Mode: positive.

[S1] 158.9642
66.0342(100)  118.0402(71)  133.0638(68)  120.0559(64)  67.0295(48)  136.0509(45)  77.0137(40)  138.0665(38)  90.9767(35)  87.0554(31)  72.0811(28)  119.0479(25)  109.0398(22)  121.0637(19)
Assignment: No annotation. Retention time: 8.0 min.

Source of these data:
MS platform: Q Exactive
Sample: run type: blank
Title: U19 T1000 Serum Untargeted Metabolomics
Repository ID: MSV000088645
